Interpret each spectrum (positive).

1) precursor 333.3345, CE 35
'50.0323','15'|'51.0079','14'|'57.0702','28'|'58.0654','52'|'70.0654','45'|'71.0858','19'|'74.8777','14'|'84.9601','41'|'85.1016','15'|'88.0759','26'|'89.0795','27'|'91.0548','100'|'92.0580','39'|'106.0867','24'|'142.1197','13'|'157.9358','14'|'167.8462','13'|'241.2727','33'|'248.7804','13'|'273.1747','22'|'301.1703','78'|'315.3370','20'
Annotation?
Composition C23H42N+; not identified further. What was isolated is the M+1 isotope of that ion. Retention time: 10.1 min.

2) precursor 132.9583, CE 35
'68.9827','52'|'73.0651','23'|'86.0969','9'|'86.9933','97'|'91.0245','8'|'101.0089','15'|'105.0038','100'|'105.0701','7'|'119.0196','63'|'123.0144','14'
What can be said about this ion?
No annotation. Retention time: 10.0 min.

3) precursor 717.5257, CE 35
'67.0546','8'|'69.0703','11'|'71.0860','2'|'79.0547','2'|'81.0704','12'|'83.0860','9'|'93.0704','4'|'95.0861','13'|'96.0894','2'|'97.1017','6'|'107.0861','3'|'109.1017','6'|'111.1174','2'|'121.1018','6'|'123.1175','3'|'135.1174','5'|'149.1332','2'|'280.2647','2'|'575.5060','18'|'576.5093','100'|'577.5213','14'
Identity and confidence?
Best ion formula, uncertain: C39H75NO8P+. What was isolated is the M+1 isotope of that ion. Retention time: 10.2 min.

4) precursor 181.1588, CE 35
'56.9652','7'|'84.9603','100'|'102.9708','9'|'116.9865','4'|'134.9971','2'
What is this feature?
Composition C12H21O+; not identified further. This ion alone may not settle the call. Much of the strong signal is not assigned to this ion. Retention time: 10.0 min.

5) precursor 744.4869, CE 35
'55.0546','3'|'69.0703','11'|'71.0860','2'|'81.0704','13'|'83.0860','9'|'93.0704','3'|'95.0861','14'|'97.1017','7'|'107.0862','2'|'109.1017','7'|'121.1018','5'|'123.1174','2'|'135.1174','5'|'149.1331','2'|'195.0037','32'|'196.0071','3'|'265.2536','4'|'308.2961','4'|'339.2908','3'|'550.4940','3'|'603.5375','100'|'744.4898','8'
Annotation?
Composition C38H73NaO10P+; not identified further. What was isolated is the M+1 isotope of that ion. The spectrum may be mixed. Retention time: 10.0 min.

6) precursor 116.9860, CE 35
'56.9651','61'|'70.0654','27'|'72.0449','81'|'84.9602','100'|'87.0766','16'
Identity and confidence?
Likely inorganic or metal-containing ion. This scan alone may not settle the call. (p = 0.78). Retention time: 10.0 min.

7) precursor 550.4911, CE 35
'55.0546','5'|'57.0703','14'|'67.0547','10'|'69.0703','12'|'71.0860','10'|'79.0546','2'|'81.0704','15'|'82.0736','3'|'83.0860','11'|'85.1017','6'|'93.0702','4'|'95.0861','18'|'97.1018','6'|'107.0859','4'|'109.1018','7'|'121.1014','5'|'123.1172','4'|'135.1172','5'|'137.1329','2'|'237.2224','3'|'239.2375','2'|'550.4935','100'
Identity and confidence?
Best ion formula, uncertain: C35H65O4+. Retention time: 10.0 min.

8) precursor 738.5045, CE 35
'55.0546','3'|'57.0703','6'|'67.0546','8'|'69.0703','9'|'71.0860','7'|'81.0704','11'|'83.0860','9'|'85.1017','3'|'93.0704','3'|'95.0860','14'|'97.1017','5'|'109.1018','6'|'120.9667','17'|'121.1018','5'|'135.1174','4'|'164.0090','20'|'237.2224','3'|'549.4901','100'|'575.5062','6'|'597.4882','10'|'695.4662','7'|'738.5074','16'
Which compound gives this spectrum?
C39H74NNaO8P+; most likely C39H74NO8P as [M+Na]+. No structure assigned. (p = 0.76) The spectrum may be mixed. Retention time: 10.1 min.
Annotated peaks: m/z 738.5074 precursor | m/z 695.4662 C37H69NaO8P+ | m/z 575.5062 C37H67O4+ | m/z 549.4901 C35H65O4+ | m/z 164.0090 C2H8NNaO4P+ | m/z 121.1018 C9H13+ | m/z 109.1018 C8H13+ | m/z 97.1017 C7H13+ | m/z 95.0860 C7H11+ | m/z 83.0860 C6H11+ | m/z 81.0704 C6H9+ | m/z 71.0860 C5H11+ | m/z 69.0703 C5H9+ | m/z 67.0546 C5H7+ | m/z 57.0703 C4H9+

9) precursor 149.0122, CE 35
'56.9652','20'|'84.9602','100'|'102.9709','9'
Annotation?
Reads as calcium adduct ion (CaC3H9O4+). (p = 0.96). Retention time: 10.1 min.

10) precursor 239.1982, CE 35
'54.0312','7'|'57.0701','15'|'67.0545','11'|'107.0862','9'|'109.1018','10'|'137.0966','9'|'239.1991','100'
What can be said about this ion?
Best ion formula, uncertain: C13H28NaO2+. Possibly formed in the source. (p = 0.67). Retention time: 10.0 min.
Annotated peaks: m/z 239.1991 precursor | m/z 109.1018 C8H13+ | m/z 67.0545 C5H7+ | m/z 57.0701 C4H9+

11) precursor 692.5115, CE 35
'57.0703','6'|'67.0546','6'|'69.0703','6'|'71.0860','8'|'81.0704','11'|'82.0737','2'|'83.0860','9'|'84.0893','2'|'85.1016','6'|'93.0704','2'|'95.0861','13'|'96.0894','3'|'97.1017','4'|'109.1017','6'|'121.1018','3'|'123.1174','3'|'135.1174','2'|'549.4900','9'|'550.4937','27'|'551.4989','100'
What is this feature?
Low-mass fragments fit 109.1017 C8H13+, 95.0861 C7H11+, 85.1016 C6H13+, 83.0860 C6H11+, 81.0704 C6H9+, 71.0860 C5H11+, 69.0703 C5H9+, 67.0546 C5H7+, 57.0703 C4H9+. Retention time: 10.1 min.

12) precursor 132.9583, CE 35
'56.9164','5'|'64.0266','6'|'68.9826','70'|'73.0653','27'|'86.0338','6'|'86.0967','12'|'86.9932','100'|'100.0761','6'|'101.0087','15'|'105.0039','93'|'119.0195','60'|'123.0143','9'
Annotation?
No confident match or formula. Retention time: 10.1 min.

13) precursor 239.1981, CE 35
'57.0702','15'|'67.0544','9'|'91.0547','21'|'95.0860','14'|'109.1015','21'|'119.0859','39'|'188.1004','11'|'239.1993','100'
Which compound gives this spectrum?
Low-mass fragments fit 57.0702 C4H9+. Tentative formulas, best first: C13H28NaO2+ (89% of fragment height). Retention time: 10.1 min.

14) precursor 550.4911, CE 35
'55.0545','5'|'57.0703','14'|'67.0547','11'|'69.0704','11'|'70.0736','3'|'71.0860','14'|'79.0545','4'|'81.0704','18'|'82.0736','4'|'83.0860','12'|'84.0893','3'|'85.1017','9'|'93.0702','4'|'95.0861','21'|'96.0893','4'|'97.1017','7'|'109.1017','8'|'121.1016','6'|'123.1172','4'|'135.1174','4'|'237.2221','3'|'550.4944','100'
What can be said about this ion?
Best ion formula, uncertain: C35H65O4+. Retention time: 10.1 min.

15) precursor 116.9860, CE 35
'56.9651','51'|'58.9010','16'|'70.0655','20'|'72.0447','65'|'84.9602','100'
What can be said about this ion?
Likely inorganic or metal-containing ion. This scan alone may not settle the call. (p = 0.78). Retention time: 10.2 min.

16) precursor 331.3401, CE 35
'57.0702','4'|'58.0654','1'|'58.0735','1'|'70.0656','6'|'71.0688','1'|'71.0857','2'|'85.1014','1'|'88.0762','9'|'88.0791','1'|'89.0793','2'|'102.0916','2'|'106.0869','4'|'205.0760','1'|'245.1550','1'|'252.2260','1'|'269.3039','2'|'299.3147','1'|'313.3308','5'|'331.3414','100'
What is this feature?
Composition C20H44NO2+; not identified further. What was isolated is the M+1 isotope of that ion. (p = 0.95). Retention time: 10.2 min.

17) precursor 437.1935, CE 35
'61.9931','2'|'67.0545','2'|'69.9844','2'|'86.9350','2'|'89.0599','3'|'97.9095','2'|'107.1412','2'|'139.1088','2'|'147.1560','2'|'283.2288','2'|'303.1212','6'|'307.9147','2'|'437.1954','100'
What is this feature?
Best ion formula, uncertain: C24H30NaO6+. This scan alone may not settle the call. Retention time: 10.0 min.

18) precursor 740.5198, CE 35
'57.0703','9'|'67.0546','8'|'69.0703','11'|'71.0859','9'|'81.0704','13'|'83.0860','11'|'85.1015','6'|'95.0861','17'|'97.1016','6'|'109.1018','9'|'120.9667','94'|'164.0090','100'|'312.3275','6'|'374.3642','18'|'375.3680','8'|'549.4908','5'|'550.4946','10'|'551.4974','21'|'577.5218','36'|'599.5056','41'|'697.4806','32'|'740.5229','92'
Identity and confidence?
C39H76NNaO8P+; most likely C39H76NO8P as [M+Na]+. No structure assigned. Class: Glycerophospholipids. (p = 0.86). Retention time: 10.1 min.
Annotated peaks: m/z 740.5229 precursor | m/z 697.4806 C37H71NaO8P+ | m/z 599.5056 C37H68NaO4+ | m/z 577.5218 C37H69O4+ | m/z 549.4908 C35H65O4+ | m/z 374.3642 C22H48NO3+ | m/z 312.3275 C20H42NO+ | m/z 164.0090 C2H8NNaO4P+ | m/z 109.1018 C8H13+ | m/z 97.1016 C7H13+ | m/z 95.0861 C7H11+ | m/z 85.1015 C6H13+ | m/z 83.0860 C6H11+ | m/z 81.0704 C6H9+ | m/z 71.0859 C5H11+ | m/z 69.0703 C5H9+ | m/z 67.0546 C5H7+ | m/z 57.0703 C4H9+

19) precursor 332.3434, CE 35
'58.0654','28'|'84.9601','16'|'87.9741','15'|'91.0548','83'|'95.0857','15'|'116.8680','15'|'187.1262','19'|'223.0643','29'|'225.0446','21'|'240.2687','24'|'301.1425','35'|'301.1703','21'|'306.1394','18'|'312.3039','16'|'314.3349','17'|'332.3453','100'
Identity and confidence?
Best ion formula, uncertain: C20H44NO2+. What was isolated is the M+2 isotope of that ion. The spectrum may be mixed. Retention time: 10.2 min.

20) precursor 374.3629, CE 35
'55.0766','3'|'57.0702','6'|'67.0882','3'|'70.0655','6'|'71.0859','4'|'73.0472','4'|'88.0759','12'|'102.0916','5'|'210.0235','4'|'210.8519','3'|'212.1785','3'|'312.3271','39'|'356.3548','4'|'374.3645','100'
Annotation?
[M+H]+ of C22H47NO3; a weak lead is 2-[hexadecyl-[2-(2-hydroxyethoxy)ethyl]amino]ethanol, CCCCCCCCCCCCCCCCN(CCO)CCOCCO or something close to it. (p = 0.59). Retention time: 10.2 min.
Annotated peaks: m/z 374.3645 precursor | m/z 356.3548 C22H46NO2+ | m/z 312.3271 C20H42NO+ | m/z 102.0916 C5H12NO+ | m/z 88.0759 C4H10NO+ | m/z 71.0859 C5H11+ | m/z 70.0655 C4H8N+ | m/z 57.0702 C4H9+
Chance of each structure for C22H47NO3 [M+H]+: 2-[hexadecyl-[2-(2-hydroxyethoxy)ethyl]amino]ethanol, CCCCCCCCCCCCCCCCN(CCO)CCOCCO, p=59% | none of these, p=41%

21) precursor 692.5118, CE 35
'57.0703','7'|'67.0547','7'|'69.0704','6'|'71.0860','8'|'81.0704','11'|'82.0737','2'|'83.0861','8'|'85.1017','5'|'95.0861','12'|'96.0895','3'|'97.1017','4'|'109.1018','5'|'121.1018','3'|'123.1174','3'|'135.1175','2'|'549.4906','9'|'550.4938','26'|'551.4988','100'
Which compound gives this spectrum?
Low-mass fragments fit 109.1018 C8H13+, 95.0861 C7H11+, 85.1017 C6H13+, 83.0861 C6H11+, 81.0704 C6H9+, 71.0860 C5H11+, 69.0704 C5H9+, 67.0547 C5H7+, 57.0703 C4H9+. Retention time: 10.0 min.

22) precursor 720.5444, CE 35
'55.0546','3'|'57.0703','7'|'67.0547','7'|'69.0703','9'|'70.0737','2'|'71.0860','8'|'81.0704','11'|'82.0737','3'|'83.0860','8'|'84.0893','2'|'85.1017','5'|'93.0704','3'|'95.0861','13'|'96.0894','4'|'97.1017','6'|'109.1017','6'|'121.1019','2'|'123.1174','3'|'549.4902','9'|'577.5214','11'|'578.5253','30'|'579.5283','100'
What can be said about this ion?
Precursor loses C2H8NO4P to 579.5283. Low-mass fragments fit 109.1017 C8H13+, 97.1017 C7H13+, 95.0861 C7H11+, 83.0860 C6H11+, 81.0704 C6H9+, 71.0860 C5H11+, 69.0703 C5H9+, 67.0547 C5H7+, 57.0703 C4H9+. Retention time: 10.0 min.

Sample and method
Source: Vibrio cholerae
Acquired on: Thermo Fusion Orbitrap
Material: bacterial cells
Method: rp pos
Strain: N16961 background
Study: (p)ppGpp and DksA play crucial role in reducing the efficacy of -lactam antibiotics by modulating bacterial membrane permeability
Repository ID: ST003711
